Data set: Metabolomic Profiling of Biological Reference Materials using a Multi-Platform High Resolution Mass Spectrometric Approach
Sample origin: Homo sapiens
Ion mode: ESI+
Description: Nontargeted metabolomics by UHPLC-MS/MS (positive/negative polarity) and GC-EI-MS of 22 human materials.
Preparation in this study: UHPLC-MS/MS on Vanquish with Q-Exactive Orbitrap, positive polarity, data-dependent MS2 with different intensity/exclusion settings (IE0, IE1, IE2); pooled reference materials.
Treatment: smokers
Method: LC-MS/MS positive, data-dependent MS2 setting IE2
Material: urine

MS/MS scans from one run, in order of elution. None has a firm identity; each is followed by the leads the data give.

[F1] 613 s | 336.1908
86.0963 85 (C5H12N+); 114.0660 2; 120.0806 100 (C8H10N+); 223.1073 48 (C11H15N2O3+); 233.1643 85 (C14H21N2O+); 261.1589 17 (C15H21N2O2+ loss of C2H5NO2)
What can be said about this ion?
Tentatively Leu-Phe-Gly, CC(C)CC(N)C(=O)NC(Cc1ccccc1)C(=O)NCC(=O)O or a related isomer (C17H25N3O4, [M+H]+).
Structure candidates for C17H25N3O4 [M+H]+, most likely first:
  Leu-Phe-Gly, CC(C)CC(N)C(=O)NC(Cc1ccccc1)C(=O)NCC(=O)O (0.21)
  Ile-Phe-Gly, CCC(C)C(N)C(=O)NC(Cc1ccccc1)C(=O)NCC(=O)O (0.07)
  none of these (0.72)

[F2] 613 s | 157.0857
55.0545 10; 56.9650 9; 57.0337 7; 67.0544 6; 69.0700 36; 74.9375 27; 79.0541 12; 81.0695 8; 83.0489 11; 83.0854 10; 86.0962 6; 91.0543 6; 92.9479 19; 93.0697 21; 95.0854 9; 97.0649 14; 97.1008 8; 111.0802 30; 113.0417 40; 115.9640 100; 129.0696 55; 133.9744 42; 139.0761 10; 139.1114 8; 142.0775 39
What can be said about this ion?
Ion C8H13O3+, likely [M+H]+ of C8H12O3; structure open.

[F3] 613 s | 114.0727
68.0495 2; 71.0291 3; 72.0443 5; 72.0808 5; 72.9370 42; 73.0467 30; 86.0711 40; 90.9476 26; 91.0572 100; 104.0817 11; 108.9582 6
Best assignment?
No formula scored well. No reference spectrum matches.

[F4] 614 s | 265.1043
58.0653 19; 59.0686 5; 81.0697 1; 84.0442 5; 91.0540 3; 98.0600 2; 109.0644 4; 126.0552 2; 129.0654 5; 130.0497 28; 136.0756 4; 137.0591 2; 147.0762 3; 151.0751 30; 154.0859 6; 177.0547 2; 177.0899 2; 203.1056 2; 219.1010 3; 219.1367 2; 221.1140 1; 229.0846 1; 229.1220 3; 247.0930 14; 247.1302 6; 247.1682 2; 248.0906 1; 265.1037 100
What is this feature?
Tentative composition C12H18NaO5+. Another ion of the same compound would help confirm this.

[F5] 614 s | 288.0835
81.0695 1; 99.0884 1; 116.0812 1; 141.0156 19 (C4H6NaO4+); 142.0626 8 (C8H9NNa+); 151.0752 1 (C9H11O2+); 159.7966 1; 160.1207 1; 167.1060 1 (C10H15O2+); 170.0595 1 (C11H8NO+); 188.0678 18 (C9H11NNaO2+); 192.1095 1; 208.0490 1; 214.0861 1; 228.1021 1; 242.0793 1; 242.1166 1; 242.1988 2; 270.1115 1; 270.1927 1; 288.0835 100 (C13H15NNaO5+ precursor)
What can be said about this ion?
[M+Na]+ of C13H15NO5, probably N-succinyl-phenylalanine, O=C(O)CCC(=O)NC(Cc1ccccc1)C(=O)O. Class: Carboxylic acids and derivatives.
Structure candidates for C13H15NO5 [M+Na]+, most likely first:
  N-succinyl-phenylalanine, O=C(O)CCC(=O)NC(Cc1ccccc1)C(=O)O (0.77)
  none of these (0.23)

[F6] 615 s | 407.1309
92.0808 4; 107.0490 11 (C7H7O+); 121.0648 15 (C8H9O+); 137.0595 4 (C8H9O2+); 141.0178 5 (C6H5O4+); 161.0600 5 (C10H9O2+); 163.8795 2; 173.9960 2; 181.0112 5 (C6H6NaO5+); 189.0905 5 (C12H13O2+); 199.0213 16 (C6H8NaO6+); 203.0698 4 (C12H11O3+); 203.1062 5 (C13H15O2+); 213.1038 4; 229.1338 5; 231.0634 45 (C11H12NaO4+); 231.0984 100 (C12H16NaO3+); 231.1376 4; 243.1012 10 (C15H15O3+); 255.1012 5 (C16H15O3+); 277.0695 2; 296.1033 3; 297.1126 4; 327.1200 4 (C17H20NaO5+ loss of CH4O4); 371.1103 4; 407.1307 38 (C18H24NaO9+ precursor)
What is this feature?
Tentative composition C18H24NaO9+. Another ion of the same compound would help confirm this.

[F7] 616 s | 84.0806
56.0497 100 (C3H6N+ loss of C2H4); 74.9344 21; 84.0807 64 (C5H10N+ precursor)
What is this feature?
The ion is C5H10N+. A better scan would help confirm this.
Structure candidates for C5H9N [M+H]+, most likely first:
  Pentanenitrile, CCCCC#N (0.11)
  2-Methylbutyronitrile, CCC(C)C#N (0.04)
  none of these (0.85)

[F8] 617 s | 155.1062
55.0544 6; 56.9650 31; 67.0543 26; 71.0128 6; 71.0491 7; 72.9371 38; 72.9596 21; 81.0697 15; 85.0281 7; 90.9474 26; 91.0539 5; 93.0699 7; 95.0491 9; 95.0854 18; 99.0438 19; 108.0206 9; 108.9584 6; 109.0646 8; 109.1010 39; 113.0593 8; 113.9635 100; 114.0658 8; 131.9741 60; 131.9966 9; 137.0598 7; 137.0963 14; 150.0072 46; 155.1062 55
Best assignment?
Ion C9H15O2+, likely [M+H]+ of C9H14O2; structure open. Some main peaks are unassigned, so the spectrum may be mixed.
